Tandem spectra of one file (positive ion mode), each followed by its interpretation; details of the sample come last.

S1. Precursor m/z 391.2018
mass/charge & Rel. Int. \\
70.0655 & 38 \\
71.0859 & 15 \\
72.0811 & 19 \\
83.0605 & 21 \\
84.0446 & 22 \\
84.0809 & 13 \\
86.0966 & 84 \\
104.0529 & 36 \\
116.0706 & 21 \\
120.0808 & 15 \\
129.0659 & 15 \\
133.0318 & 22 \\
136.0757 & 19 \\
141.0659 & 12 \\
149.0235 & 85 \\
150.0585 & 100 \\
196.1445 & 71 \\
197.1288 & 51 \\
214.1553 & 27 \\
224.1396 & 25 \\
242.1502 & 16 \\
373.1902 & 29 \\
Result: [M+H]+ of C16H30N4O5S; a weak lead is Gln-Leu-Met, CSCCC(NC(=O)C(CC(C)C)NC(=O)C(N)CCC(N)=O)C(=O)O or something close to it. A better scan would help confirm this. (p = 0.51). Observed at 1.8 min.
Ranked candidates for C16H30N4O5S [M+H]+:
- Gln-Leu-Met, CSCCC(NC(=O)C(CC(C)C)NC(=O)C(N)CCC(N)=O)C(=O)O: 15%
- Gln-Ile-Met, CCC(C)C(NC(=O)C(N)CCC(N)=O)C(=O)NC(CCSC)C(=O)O: 11%
- something else: 74%
Peak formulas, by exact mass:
- 373.1902: C16H29N4O4S+
- 242.1502: C11H20N3O3+
- 224.1396: C11H18N3O2+
- 214.1553: C10H20N3O2+
- 197.1288: C10H17N2O2+
- 196.1445: C10H18N3O+
- 150.0585: C5H12NO2S+
- 149.0235: C8H5O3+
- 141.0659: C6H9N2O2+
- 136.0757: C8H10NO+
- 133.0318: C5H9O2S+
- 129.0659: C5H9N2O2+
- 116.0706: C5H10NO2+
- 104.0529: C4H10NS+
- 86.0966: C5H12N+
- 84.0809: C5H10N+
- 84.0446: C4H6NO+
- 83.0605: C4H7N2+
- 72.0811: C4H10N+
- 71.0859: C5H11+
- 70.0655: C4H8N+

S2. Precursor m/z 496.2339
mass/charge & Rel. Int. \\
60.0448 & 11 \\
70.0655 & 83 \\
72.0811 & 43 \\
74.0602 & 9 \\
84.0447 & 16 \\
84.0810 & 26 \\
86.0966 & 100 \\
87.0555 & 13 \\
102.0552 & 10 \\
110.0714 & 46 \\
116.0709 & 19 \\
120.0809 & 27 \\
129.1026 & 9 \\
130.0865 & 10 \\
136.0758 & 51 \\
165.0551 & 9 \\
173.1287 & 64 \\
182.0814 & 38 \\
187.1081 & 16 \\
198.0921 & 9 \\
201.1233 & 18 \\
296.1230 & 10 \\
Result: Ion formula probably C20H35N5NaO8+. Another ion of the same compound would help confirm this. (p = 0.52). Observed at 1.9 min.
Peak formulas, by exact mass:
- 201.1233: C9H17N2O3+
- 198.0921: C13H12NO+
- 187.1081: C8H15N2O3+
- 182.0814: C9H12NO3+
- 173.1287: C8H17N2O2+
- 165.0551: C9H9O3+
- 136.0758: C8H10NO+
- 130.0865: C6H12NO2+
- 129.1026: C6H13N2O+
- 116.0709: C5H10NO2+
- 110.0714: C5H8N3+
- 102.0552: C4H8NO2+
- 87.0555: C3H7N2O+
- 86.0966: C5H12N+
- 84.0810: C5H10N+
- 84.0447: C4H6NO+
- 74.0602: C3H8NO+
- 72.0811: C4H10N+
- 70.0655: C4H8N+
- 60.0448: C2H6NO+

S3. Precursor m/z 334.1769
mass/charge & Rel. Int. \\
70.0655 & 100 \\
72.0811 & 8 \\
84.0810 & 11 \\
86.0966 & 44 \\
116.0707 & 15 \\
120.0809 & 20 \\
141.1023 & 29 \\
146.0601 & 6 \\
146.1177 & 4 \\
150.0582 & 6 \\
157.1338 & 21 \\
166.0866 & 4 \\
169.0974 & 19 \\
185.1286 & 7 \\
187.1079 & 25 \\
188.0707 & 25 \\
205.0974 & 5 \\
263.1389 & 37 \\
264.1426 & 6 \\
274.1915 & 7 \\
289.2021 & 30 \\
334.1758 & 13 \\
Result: Ion formula probably C17H24N3O4+. (p = 0.72). Observed at 1.9 min.
Peak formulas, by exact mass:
- 334.1758: C17H24N3O4+ precursor
- 263.1389: C14H19N2O3+
- 205.0974: C11H13N2O2+
- 188.0707: C11H10NO2+
- 187.1079: C8H15N2O3+
- 185.1286: C9H17N2O2+
- 169.0974: C8H13N2O2+
- 166.0866: C9H12NO2+
- 157.1338: C8H17N2O+
- 146.1177: C7H16NO2+
- 146.0601: C9H8NO+
- 141.1023: C7H13N2O+
- 116.0707: C5H10NO2+
- 86.0966: C5H12N+
- 84.0810: C5H10N+
- 72.0811: C4H10N+
- 70.0655: C4H8N+

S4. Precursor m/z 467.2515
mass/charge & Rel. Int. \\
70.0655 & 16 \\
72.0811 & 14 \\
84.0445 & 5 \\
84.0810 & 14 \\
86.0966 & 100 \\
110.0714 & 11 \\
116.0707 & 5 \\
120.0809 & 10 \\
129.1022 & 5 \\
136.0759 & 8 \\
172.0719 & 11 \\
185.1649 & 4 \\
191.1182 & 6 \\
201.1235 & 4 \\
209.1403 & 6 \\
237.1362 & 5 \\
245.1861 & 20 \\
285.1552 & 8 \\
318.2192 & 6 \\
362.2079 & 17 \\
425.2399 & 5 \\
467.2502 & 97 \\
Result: Ion formula probably C22H35N4O7+. A better scan would help confirm this. (p = 0.70). Observed at 1.8 min.
Peak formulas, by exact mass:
- 467.2502: C22H35N4O7+ precursor
- 425.2399: C20H33N4O6+
- 362.2079: C19H28N3O4+
- 285.1552: C12H21N4O4+
- 245.1861: C12H25N2O3+
- 209.1403: C10H17N4O+
- 201.1235: C9H17N2O3+
- 191.1182: C11H15N2O+
- 185.1649: C10H21N2O+
- 172.0719: C6H10N3O3+
- 136.0759: C8H10NO+
- 129.1022: C6H13N2O+
- 116.0707: C5H10NO2+
- 110.0714: C5H8N3+
- 86.0966: C5H12N+
- 84.0810: C5H10N+
- 84.0445: C4H6NO+
- 72.0811: C4H10N+
- 70.0655: C4H8N+

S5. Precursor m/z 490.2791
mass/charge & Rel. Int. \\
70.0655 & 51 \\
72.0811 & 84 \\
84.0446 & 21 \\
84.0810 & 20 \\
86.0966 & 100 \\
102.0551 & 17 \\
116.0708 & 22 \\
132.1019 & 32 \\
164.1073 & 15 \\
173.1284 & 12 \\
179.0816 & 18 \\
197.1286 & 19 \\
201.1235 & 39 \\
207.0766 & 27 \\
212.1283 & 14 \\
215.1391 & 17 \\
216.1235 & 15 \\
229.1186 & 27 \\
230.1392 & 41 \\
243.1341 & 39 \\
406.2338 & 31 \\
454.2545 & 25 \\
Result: Ion formula probably C22H40N3O9+. A better scan would help confirm this. (p = 0.53). Observed at 1.9 min.
Peak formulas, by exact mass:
- 454.2545: C22H36N3O7+
- 406.2338: C21H32N3O5+
- 243.1341: C11H19N2O4+
- 230.1392: C11H20NO4+
- 229.1186: C10H17N2O4+
- 216.1235: C10H18NO4+
- 215.1391: C10H19N2O3+
- 212.1283: C11H18NO3+
- 207.0766: C10H11N2O3+
- 201.1235: C9H17N2O3+
- 197.1286: C10H17N2O2+
- 179.0816: C9H11N2O2+
- 173.1284: C8H17N2O2+
- 164.1073: C10H14NO+
- 132.1019: C6H14NO2+
- 116.0708: C5H10NO2+
- 102.0551: C4H8NO2+
- 86.0966: C5H12N+
- 84.0810: C5H10N+
- 84.0446: C4H6NO+
- 72.0811: C4H10N+
- 70.0655: C4H8N+

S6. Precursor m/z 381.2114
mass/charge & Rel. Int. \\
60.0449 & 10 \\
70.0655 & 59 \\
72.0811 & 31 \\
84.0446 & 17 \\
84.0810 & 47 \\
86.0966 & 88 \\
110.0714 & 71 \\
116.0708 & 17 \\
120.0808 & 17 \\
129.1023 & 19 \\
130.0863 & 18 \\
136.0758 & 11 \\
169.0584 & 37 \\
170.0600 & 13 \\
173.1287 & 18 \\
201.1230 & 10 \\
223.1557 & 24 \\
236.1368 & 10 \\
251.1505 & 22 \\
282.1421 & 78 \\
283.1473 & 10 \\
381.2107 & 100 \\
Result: Likely formula C16H30N4O5 ([M+Na]+, ion C16H30N4NaO5+). (p = 0.78). Observed at 1.8 min.
Ranked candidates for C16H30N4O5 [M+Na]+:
- Ile-Gln-Val, CCC(C)C(N)C(=O)NC(CCC(N)=O)C(=O)NC(C(=O)O)C(C)C: 15%
- Leu-Gln-Val, CC(C)CC(N)C(=O)NC(CCC(N)=O)C(=O)NC(C(=O)O)C(C)C: 3%
- something else: 82%
Peak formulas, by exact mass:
- 381.2107: C16H30N4NaO5+ precursor
- 282.1421: C11H21N3NaO4+
- 236.1368: C10H19N3NaO2+
- 201.1230: C9H17N2O3+
- 173.1287: C8H17N2O2+
- 169.0584: C5H10N2NaO3+
- 136.0758: C8H10NO+
- 130.0863: C6H12NO2+
- 129.1023: C6H13N2O+
- 116.0708: C5H10NO2+
- 110.0714: C5H8N3+
- 86.0966: C5H12N+
- 84.0810: C5H10N+
- 84.0446: C4H6NO+
- 72.0811: C4H10N+
- 70.0655: C4H8N+
- 60.0449: C2H6NO+

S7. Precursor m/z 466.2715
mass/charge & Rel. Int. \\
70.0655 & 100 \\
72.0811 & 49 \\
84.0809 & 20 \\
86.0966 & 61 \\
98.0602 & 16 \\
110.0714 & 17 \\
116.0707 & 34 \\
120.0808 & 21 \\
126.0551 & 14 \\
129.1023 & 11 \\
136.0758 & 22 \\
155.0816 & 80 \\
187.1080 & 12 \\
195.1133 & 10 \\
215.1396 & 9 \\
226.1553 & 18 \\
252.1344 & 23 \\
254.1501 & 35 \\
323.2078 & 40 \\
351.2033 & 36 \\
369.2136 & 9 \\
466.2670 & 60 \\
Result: Fragments with one fitting formula: 116.0707 C5H10NO2+, 86.0966 C5H12N+, 84.0809 C5H10N+, 72.0811 C4H10N+, 70.0655 C4H8N+. Commonly read as 86.0966 (leucine or isoleucine immonium), 84.0809 (lysine or pipecolate immonium), 70.0655 (proline immonium), though other structures fit. Formula: undetermined. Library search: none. Observed at 1.9 min.

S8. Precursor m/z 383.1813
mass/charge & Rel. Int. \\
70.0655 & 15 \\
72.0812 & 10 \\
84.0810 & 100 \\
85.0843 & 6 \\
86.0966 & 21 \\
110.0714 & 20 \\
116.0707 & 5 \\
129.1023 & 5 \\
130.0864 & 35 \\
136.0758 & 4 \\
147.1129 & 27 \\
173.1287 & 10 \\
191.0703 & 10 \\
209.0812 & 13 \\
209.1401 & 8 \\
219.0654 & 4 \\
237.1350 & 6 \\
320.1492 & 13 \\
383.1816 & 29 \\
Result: Ion formula probably C18H27N2O7+. (p = 0.50). Observed at 1.9 min.
Peak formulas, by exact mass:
- 383.1816: C18H27N2O7+ precursor
- 320.1492: C17H22NO5+
- 237.1350: C10H21O6+
- 219.0654: C12H11O4+
- 209.0812: C11H13O4+
- 191.0703: C11H11O3+
- 173.1287: C8H17N2O2+
- 147.1129: C6H15N2O2+
- 136.0758: C8H10NO+
- 130.0864: C6H12NO2+
- 129.1023: C6H13N2O+
- 116.0707: C5H10NO2+
- 86.0966: C5H12N+
- 84.0810: C5H10N+
- 72.0812: C4H10N+
- 70.0655: C4H8N+

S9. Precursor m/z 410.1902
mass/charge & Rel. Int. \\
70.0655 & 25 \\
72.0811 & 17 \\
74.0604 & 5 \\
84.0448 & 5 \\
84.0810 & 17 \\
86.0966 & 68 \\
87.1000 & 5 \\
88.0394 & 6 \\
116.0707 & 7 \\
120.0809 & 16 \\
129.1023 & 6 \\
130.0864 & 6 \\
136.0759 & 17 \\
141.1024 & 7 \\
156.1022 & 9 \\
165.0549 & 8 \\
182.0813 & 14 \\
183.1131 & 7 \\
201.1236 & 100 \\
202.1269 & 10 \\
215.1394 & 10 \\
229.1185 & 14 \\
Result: [M+H]+ of C19H27N3O7; a weak lead is Asp-Ile-Tyr, CCC(C)C(NC(=O)C(N)CC(=O)O)C(=O)NC(Cc1ccc(O)cc1)C(=O)O or something close to it. (p = 0.52). Observed at 1.8 min.
Ranked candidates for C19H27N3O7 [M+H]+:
- Asp-Ile-Tyr, CCC(C)C(NC(=O)C(N)CC(=O)O)C(=O)NC(Cc1ccc(O)cc1)C(=O)O: 32%
- Asp-Leu-Tyr, CC(C)CC(NC(=O)C(N)CC(=O)O)C(=O)NC(Cc1ccc(O)cc1)C(=O)O: 8%
- something else: 60%
Peak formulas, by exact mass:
- 229.1185: C10H17N2O4+
- 215.1394: C10H19N2O3+
- 201.1236: C9H17N2O3+
- 183.1131: C9H15N2O2+
- 182.0813: C9H12NO3+
- 165.0549: C9H9O3+
- 156.1022: C8H14NO2+
- 141.1024: C7H13N2O+
- 136.0759: C8H10NO+
- 130.0864: C6H12NO2+
- 129.1023: C6H13N2O+
- 116.0707: C5H10NO2+
- 88.0394: C3H6NO2+
- 86.0966: C5H12N+
- 84.0810: C5H10N+
- 84.0448: C4H6NO+
- 74.0604: C3H8NO+
- 72.0811: C4H10N+
- 70.0655: C4H8N+

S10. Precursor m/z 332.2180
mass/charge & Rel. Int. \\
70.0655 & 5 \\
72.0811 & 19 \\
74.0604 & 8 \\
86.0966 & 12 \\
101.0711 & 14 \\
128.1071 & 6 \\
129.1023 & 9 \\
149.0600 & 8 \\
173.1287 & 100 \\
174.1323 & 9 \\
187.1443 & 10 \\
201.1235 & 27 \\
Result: Likely formula C15H29N3O5 ([M+H]+, ion C15H30N3O5+). (p = 0.97). Observed at 1.8 min.
Ranked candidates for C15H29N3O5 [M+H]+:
- Thr-Val-Leu, CC(C)CC(NC(=O)C(NC(=O)C(N)C(C)O)C(C)C)C(=O)O: 20%
- Thr-Val-Ile, CCC(C)C(NC(=O)C(NC(=O)C(N)C(C)O)C(C)C)C(=O)O: 14%
- something else: 66%
Peak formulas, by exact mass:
- 201.1235: C9H17N2O3+
- 187.1443: C9H19N2O2+
- 173.1287: C8H17N2O2+
- 149.0600: C9H9O2+
- 129.1023: C6H13N2O+
- 128.1071: C7H14NO+
- 101.0711: C4H9N2O+
- 86.0966: C5H12N+
- 74.0604: C3H8NO+
- 72.0811: C4H10N+
- 70.0655: C4H8N+

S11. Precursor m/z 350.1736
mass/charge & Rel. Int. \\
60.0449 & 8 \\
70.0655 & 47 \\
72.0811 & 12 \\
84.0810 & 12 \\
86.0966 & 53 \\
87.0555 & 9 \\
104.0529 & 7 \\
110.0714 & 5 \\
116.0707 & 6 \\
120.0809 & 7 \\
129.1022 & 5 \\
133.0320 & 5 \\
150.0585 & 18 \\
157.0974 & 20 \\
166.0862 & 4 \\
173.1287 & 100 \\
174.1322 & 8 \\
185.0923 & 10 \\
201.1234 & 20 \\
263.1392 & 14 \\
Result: Likely formula C14H27N3O5S ([M+H]+, ion C14H28N3O5S+). (p = 0.99). Observed at 1.9 min.
Ranked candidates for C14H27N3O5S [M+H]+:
- Ser-Ile-Met, CCC(C)C(NC(=O)C(N)CO)C(=O)NC(CCSC)C(=O)O: 30%
- Ser-Leu-Met, CSCCC(NC(=O)C(CC(C)C)NC(=O)C(N)CO)C(=O)O: 16%
- something else: 54%
Peak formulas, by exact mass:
- 263.1392: C14H19N2O3+
- 201.1234: C9H17N2O3+
- 185.0923: C8H13N2O3+
- 173.1287: C8H17N2O2+
- 166.0862: C9H12NO2+
- 157.0974: C7H13N2O2+
- 150.0585: C5H12NO2S+
- 133.0320: C5H9O2S+
- 129.1022: C6H13N2O+
- 116.0707: C5H10NO2+
- 110.0714: C5H8N3+
- 104.0529: C4H10NS+
- 87.0555: C3H7N2O+
- 86.0966: C5H12N+
- 84.0810: C5H10N+
- 72.0811: C4H10N+
- 70.0655: C4H8N+
- 60.0449: C2H6NO+

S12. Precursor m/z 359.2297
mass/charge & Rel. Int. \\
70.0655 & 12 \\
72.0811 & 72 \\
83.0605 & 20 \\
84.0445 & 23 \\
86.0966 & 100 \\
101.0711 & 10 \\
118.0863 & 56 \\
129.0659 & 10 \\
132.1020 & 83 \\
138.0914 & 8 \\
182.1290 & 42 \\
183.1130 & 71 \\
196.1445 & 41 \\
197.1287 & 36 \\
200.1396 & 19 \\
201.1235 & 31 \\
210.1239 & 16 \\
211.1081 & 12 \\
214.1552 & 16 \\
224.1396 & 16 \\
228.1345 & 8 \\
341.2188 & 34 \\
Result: [M+H]+ of C16H30N4O5; a weak lead is Gln-Val-Leu, CC(C)CC(NC(=O)C(NC(=O)C(N)CCC(N)=O)C(C)C)C(=O)O or something close to it. (p = 0.51). Observed at 1.8 min.
Ranked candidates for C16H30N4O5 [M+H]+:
- Gln-Val-Leu, CC(C)CC(NC(=O)C(NC(=O)C(N)CCC(N)=O)C(C)C)C(=O)O: 33%
- Gln-Val-Ile, CCC(C)C(NC(=O)C(NC(=O)C(N)CCC(N)=O)C(C)C)C(=O)O: 12%
- something else: 55%
Peak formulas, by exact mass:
- 341.2188: C16H29N4O4+
- 228.1345: C10H18N3O3+
- 224.1396: C11H18N3O2+
- 214.1552: C10H20N3O2+
- 211.1081: C10H15N2O3+
- 210.1239: C10H16N3O2+
- 201.1235: C9H17N2O3+
- 200.1396: C9H18N3O2+
- 197.1287: C10H17N2O2+
- 196.1445: C10H18N3O+
- 183.1130: C9H15N2O2+
- 182.1290: C9H16N3O+
- 138.0914: C8H12NO+
- 132.1020: C6H14NO2+
- 129.0659: C5H9N2O2+
- 118.0863: C5H12NO2+
- 101.0711: C4H9N2O+
- 86.0966: C5H12N+
- 84.0445: C4H6NO+
- 83.0605: C4H7N2+
- 72.0811: C4H10N+
- 70.0655: C4H8N+

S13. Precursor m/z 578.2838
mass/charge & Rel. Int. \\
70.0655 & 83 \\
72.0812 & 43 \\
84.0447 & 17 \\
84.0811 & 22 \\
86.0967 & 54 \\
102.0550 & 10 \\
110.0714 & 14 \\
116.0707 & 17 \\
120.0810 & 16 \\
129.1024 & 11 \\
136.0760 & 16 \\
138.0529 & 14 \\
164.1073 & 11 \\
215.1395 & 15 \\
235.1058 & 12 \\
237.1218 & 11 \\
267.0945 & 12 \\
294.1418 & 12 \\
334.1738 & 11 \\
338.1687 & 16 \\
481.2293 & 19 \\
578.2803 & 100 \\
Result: Likely formula C25H41N5O9 ([M+Na]+, ion C25H41N5NaO9+). (p = 0.88). Observed at 1.9 min.
Peak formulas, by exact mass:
- 578.2803: C25H41N5NaO9+ precursor
- 237.1218: C10H18N2NaO3+
- 235.1058: C10H16N2NaO3+
- 164.1073: C10H14NO+
- 138.0529: C5H9NNaO2+
- 136.0760: C8H10NO+
- 129.1024: C6H13N2O+
- 116.0707: C5H10NO2+
- 110.0714: C5H8N3+
- 102.0550: C4H8NO2+
- 86.0967: C5H12N+
- 84.0811: C5H10N+
- 84.0447: C4H6NO+
- 72.0812: C4H10N+
- 70.0655: C4H8N+

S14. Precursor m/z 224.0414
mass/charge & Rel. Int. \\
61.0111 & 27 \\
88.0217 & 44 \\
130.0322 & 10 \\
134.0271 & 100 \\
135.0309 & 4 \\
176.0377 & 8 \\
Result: [M+H]+ of C7H13NO3S2; best candidate, uncertain: 2-acetamido-3-(methylsulfanylmethylsulfanyl)propanoic acid, CSCSCC(NC(C)=O)C(=O)O. Class: Carboxylic acids and derivatives. (p = 0.68). Observed at 1.8 min.
Ranked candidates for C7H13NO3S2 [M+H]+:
- 2-acetamido-3-(methylsulfanylmethylsulfanyl)propanoic acid, CSCSCC(NC(C)=O)C(=O)O: 68%
- something else: 32%
Peak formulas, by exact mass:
- 176.0377: C6H10NO3S+
- 134.0271: C4H8NO2S+
- 130.0322: C5H8NOS+
- 88.0217: C3H6NS+
- 61.0111: C2H5S+

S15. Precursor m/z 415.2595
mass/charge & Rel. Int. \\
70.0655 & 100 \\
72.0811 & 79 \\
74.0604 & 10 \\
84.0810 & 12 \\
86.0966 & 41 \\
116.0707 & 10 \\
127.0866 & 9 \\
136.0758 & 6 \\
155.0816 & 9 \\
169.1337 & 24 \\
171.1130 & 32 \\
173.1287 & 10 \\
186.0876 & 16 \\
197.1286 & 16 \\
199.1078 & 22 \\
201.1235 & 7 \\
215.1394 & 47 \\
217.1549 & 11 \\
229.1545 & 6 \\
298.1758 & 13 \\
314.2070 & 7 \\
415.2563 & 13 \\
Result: Fragments with one fitting formula: 116.0707 C5H10NO2+, 86.0966 C5H12N+, 84.0810 C5H10N+, 74.0604 C3H8NO+, 72.0811 C4H10N+, 70.0655 C4H8N+. Commonly read as 86.0966 (leucine or isoleucine immonium), 70.0655 (proline immonium), though other structures fit. Formula candidates: C24H35N2O4+, score 0.31. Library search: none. Observed at 1.8 min.

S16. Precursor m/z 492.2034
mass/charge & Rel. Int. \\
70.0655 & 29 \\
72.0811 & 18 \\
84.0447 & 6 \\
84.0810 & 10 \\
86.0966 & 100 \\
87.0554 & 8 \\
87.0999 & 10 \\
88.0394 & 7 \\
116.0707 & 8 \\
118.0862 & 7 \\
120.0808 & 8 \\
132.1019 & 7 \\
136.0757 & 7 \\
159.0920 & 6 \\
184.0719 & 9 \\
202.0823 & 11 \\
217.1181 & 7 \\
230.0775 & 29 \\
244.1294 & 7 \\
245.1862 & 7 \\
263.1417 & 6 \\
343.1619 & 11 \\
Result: Fragments with one fitting formula: 159.0920 C10H11N2+, 118.0862 C5H12NO2+, 116.0707 C5H10NO2+, 88.0394 C3H6NO2+, 87.0554 C3H7N2O+, 86.0966 C5H12N+, 84.0810 C5H10N+, 84.0447 C4H6NO+, 72.0811 C4H10N+, 70.0655 C4H8N+. Commonly read as 70.0655 (proline immonium), though other structures fit. Formula: undetermined. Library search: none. Observed at 1.8 min.

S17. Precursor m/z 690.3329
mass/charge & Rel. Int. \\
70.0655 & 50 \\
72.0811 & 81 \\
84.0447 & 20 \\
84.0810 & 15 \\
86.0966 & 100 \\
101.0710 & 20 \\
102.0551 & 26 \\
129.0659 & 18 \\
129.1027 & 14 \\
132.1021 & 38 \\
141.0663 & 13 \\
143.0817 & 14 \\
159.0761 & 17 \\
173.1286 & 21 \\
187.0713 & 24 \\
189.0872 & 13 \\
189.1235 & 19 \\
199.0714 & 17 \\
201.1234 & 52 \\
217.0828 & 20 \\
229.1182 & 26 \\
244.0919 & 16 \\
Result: Likely formula C28H47N7O13 ([M+H]+, ion C28H48N7O13+). (p = 0.88). Observed at 1.8 min.
Peak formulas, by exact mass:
- 229.1182: C10H17N2O4+
- 201.1234: C9H17N2O3+
- 199.0714: C8H11N2O4+
- 189.1235: C8H17N2O3+
- 187.0713: C7H11N2O4+
- 173.1286: C8H17N2O2+
- 159.0761: C6H11N2O3+
- 143.0817: C6H11N2O2+
- 141.0663: C6H9N2O2+
- 132.1021: C6H14NO2+
- 129.1027: C6H13N2O+
- 129.0659: C5H9N2O2+
- 102.0551: C4H8NO2+
- 101.0710: C4H9N2O+
- 86.0966: C5H12N+
- 84.0810: C5H10N+
- 84.0447: C4H6NO+
- 72.0811: C4H10N+
- 70.0655: C4H8N+

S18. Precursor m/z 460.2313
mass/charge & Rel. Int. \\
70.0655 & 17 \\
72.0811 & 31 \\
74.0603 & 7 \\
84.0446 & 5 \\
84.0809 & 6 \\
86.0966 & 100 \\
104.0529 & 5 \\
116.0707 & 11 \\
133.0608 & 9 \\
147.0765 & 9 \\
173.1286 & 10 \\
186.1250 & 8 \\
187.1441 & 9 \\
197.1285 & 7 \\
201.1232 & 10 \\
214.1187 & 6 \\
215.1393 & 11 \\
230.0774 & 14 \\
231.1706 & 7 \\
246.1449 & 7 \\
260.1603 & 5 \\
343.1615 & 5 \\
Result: Fragments with one fitting formula: 147.0765 C5H11N2O3+, 116.0707 C5H10NO2+, 86.0966 C5H12N+, 84.0809 C5H10N+, 74.0603 C3H8NO+, 72.0811 C4H10N+, 70.0655 C4H8N+. Commonly read as 70.0655 (proline immonium), though other structures fit. Formula: undetermined. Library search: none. Observed at 1.9 min.

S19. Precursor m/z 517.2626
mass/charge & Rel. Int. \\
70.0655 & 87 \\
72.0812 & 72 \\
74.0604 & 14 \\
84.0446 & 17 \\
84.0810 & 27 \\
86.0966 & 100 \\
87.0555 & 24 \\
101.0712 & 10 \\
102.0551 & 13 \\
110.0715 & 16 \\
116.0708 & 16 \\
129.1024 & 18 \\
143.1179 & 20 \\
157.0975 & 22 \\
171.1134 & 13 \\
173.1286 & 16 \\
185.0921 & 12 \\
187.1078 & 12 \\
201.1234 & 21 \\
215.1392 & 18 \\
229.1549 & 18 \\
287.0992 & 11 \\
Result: Ion formula probably C24H38N4NaO7+. Another ion of the same compound would help confirm this. (p = 0.63). Observed at 1.9 min.
Peak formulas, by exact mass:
- 229.1549: C11H21N2O3+
- 215.1392: C10H19N2O3+
- 201.1234: C9H17N2O3+
- 187.1078: C8H15N2O3+
- 185.0921: C8H13N2O3+
- 173.1286: C8H17N2O2+
- 157.0975: C7H13N2O2+
- 143.1179: C7H15N2O+
- 129.1024: C6H13N2O+
- 116.0708: C5H10NO2+
- 110.0715: C5H8N3+
- 102.0551: C4H8NO2+
- 101.0712: C4H9N2O+
- 87.0555: C3H7N2O+
- 86.0966: C5H12N+
- 84.0810: C5H10N+
- 84.0446: C4H6NO+
- 74.0604: C3H8NO+
- 72.0812: C4H10N+
- 70.0655: C4H8N+

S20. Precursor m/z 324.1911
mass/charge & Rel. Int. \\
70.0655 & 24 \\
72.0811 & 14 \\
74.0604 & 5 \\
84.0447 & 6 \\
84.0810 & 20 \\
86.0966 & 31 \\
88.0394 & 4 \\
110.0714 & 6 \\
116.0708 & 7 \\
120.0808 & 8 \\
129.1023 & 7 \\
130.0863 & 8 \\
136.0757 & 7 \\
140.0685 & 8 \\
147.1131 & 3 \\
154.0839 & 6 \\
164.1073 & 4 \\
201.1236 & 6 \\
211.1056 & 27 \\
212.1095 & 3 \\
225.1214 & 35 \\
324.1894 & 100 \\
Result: Likely formula C14H27N3O4 ([M+Na]+, ion C14H27N3NaO4+). (p = 0.79). Observed at 1.9 min.
Peak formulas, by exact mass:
- 324.1894: C14H27N3NaO4+ precursor
- 225.1214: C9H18N2NaO3+
- 211.1056: C8H16N2NaO3+
- 201.1236: C9H17N2O3+
- 164.1073: C10H14NO+
- 154.0839: C6H13NNaO2+
- 147.1131: C6H15N2O2+
- 140.0685: C5H11NNaO2+
- 136.0757: C8H10NO+
- 130.0863: C6H12NO2+
- 129.1023: C6H13N2O+
- 116.0708: C5H10NO2+
- 110.0714: C5H8N3+
- 88.0394: C3H6NO2+
- 86.0966: C5H12N+
- 84.0810: C5H10N+
- 84.0447: C4H6NO+
- 74.0604: C3H8NO+
- 72.0811: C4H10N+
- 70.0655: C4H8N+

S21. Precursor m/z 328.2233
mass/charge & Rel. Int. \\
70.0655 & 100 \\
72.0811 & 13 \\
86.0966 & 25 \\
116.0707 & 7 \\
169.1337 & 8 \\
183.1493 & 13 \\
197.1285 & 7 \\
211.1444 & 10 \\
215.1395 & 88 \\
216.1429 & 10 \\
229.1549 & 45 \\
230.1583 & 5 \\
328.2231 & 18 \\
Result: [M+H]+ of C16H29N3O4; a weak lead is CCC(C)C(NC(=O)C1CCCN1C(=O)C(N)C(C)C)C(=O)O or something close to it. (p = 0.52). Observed at 1.9 min.
Ranked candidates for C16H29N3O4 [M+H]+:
- Ile-Pro-Val, CCC(C)C(N)C(=O)N1CCCC1C(=O)NC(C(=O)O)C(C)C: 28%
- Leu-Pro-Val, CC(C)CC(N)C(=O)N1CCCC1C(=O)NC(C(=O)O)C(C)C: 10%
- CCC(C)C(NC(=O)C1CCCN1C(=O)C(N)C(C)C)C(=O)O: 3%
- something else: 59%
Peak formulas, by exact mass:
- 328.2231: C16H30N3O4+ precursor
- 229.1549: C11H21N2O3+
- 215.1395: C10H19N2O3+
- 211.1444: C11H19N2O2+
- 197.1285: C10H17N2O2+
- 183.1493: C10H19N2O+
- 169.1337: C9H17N2O+
- 116.0707: C5H10NO2+
- 86.0966: C5H12N+
- 72.0811: C4H10N+
- 70.0655: C4H8N+

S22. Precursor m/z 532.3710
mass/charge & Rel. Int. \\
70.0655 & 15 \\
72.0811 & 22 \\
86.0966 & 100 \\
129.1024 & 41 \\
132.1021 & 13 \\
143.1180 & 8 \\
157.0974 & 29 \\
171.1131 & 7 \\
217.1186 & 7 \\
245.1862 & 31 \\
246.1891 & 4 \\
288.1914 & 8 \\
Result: Fragments with one fitting formula: 86.0966 C5H12N+, 72.0811 C4H10N+, 70.0655 C4H8N+. Commonly read as 86.0966 (leucine or isoleucine immonium), though other structures fit. Formula: undetermined. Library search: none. Observed at 1.8 min.

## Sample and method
Organism: Mus musculus
Mass spectrometer: Q Exactive
Method: C18 UHPLC, Q Exactive, positive mode
Material: feces
Strain: C57BL/6N
Project: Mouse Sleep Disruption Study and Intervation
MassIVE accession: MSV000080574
